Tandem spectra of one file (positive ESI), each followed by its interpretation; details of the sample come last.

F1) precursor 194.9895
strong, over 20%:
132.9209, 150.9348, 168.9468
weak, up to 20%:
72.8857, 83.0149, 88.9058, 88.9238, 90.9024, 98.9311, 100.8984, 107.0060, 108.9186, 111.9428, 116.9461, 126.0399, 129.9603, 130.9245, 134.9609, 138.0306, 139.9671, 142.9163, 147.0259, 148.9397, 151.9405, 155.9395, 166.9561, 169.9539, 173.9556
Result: Reads as inorganic or metal-containing ion. Retention 1.8 min.

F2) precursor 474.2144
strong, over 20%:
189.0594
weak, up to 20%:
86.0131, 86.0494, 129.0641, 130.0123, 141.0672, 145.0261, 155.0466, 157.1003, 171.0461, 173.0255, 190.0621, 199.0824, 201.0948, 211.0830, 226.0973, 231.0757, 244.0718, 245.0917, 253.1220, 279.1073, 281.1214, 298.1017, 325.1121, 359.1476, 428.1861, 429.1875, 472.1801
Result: Ion formula probably C25H32NO8+. Some main peaks are unassigned, so the spectrum may be mixed. Retention 1.8 min.

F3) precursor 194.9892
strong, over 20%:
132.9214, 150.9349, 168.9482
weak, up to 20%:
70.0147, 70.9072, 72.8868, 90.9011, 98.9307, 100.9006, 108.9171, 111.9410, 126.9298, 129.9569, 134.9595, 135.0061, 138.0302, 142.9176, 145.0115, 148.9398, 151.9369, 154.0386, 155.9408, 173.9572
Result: Reads as inorganic or metal-containing ion. Retention 1.8 min.

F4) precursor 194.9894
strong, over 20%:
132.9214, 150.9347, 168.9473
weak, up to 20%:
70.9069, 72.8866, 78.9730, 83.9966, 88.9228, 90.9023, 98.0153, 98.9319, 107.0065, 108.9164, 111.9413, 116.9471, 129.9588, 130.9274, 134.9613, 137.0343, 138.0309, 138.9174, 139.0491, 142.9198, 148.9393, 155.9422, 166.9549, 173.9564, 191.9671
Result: Reads as inorganic or metal-containing ion. Retention 1.8 min.

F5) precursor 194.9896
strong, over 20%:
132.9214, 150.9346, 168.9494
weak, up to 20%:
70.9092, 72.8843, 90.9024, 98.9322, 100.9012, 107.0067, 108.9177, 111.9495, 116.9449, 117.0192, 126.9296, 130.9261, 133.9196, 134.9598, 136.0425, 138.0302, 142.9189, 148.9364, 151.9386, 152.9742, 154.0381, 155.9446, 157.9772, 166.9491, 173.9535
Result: Reads as inorganic or metal-containing ion. Retention 1.9 min.

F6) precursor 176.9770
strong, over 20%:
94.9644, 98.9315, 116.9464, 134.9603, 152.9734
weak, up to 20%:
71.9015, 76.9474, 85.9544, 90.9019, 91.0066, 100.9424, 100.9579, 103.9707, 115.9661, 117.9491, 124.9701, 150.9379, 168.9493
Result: Reads as inorganic or metal-containing ion. Retention 1.9 min.

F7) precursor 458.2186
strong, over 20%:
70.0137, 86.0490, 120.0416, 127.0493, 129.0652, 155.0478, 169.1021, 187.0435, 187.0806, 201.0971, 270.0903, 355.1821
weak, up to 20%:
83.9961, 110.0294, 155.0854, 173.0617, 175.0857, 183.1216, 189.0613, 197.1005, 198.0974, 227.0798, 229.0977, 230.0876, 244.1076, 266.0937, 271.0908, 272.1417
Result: By mass alone: 169.1021 C13H13+, 155.0854 C12H11+. No confident formula. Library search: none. Retention 2.0 min.

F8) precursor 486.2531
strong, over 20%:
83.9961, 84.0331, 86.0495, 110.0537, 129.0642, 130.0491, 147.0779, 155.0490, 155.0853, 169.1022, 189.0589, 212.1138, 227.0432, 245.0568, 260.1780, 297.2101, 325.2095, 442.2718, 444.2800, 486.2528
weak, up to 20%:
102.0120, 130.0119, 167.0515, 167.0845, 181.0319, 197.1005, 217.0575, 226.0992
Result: By mass alone: 169.1022 C13H13+, 155.0853 C12H11+. No confident formula. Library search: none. Retention 2.0 min.

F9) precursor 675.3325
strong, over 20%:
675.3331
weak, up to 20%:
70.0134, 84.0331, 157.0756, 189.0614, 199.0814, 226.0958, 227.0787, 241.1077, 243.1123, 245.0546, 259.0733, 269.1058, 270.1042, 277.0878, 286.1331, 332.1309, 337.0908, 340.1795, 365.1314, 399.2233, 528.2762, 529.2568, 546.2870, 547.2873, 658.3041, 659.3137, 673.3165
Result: Neutral losses: NH3 to 658.3041, C5H7NO3 to 546.2870. Ranked ion formulas (unconfirmed): C26H51N4O16+ (score 0.31, explains 100%); C38H47N2O9+ (score 0.09, explains 96%). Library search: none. Retention 2.1 min.

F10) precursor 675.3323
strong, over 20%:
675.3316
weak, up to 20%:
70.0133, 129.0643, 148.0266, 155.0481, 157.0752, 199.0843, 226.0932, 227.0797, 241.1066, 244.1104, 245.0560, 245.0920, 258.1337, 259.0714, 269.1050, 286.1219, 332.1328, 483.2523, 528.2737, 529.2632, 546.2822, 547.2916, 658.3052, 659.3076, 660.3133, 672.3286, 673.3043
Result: Neutral losses: NH3 to 658.3052. Ranked ion formulas (unconfirmed): C29H52N2NaO14+ (score 0.27, explains 96%); C31H51N2O14+ (score 0.09, explains 96%). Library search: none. Retention 2.1 min.

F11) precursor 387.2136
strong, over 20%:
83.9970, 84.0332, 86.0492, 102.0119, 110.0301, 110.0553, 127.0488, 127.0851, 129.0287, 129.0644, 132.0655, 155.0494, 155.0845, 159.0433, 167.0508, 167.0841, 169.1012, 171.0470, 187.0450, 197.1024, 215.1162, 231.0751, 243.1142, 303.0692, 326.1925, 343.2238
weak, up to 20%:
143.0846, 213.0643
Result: Neutral losses: CO2 to 343.2238. By mass alone: 169.1012 C13H13+, 132.0655 C5H10NO3+. No confident formula. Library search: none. Retention 2.1 min.

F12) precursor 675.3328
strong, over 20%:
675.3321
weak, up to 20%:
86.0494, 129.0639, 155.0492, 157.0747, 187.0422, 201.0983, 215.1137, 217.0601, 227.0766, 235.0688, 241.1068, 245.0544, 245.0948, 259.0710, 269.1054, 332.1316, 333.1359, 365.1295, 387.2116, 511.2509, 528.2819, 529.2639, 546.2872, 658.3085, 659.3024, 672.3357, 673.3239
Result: Neutral losses: C5H7NO3 to 546.2872. Ranked ion formulas (unconfirmed): C29H52N2NaO14+ (score 0.19, explains 96%). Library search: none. Retention 2.1 min.

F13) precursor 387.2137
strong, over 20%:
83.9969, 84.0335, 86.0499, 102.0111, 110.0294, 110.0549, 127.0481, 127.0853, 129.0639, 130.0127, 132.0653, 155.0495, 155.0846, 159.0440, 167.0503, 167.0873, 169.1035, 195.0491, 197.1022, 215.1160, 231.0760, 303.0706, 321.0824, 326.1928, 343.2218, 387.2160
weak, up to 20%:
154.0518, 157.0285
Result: Neutral losses: CO2 to 343.2218. By mass alone: 132.0653 C5H10NO3+. No confident formula. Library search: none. Retention 2.1 min.

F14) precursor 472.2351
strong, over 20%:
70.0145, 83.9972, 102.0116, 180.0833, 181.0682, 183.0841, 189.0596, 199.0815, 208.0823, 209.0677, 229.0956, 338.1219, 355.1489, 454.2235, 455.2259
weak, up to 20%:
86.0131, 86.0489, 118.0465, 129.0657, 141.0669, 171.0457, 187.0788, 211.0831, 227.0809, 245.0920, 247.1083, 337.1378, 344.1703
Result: Neutral losses: H2O to 454.2235. No confident formula. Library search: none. Retention 2.2 min.

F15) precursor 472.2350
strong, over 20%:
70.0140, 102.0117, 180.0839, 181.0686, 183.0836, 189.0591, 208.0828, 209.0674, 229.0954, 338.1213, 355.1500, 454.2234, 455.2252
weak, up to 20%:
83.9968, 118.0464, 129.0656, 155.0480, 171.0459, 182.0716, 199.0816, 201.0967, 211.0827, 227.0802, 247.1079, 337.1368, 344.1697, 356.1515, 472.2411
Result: Neutral losses: H2O to 454.2234. No confident formula. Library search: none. Retention 2.2 min.

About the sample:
Organism: Pseudomonas fluorescens
Acquired on: impact HD
Strain: DSM 106121
Medium: DSMZ medium 1
Extract: water
Setting: growth temperature 28 C
Title: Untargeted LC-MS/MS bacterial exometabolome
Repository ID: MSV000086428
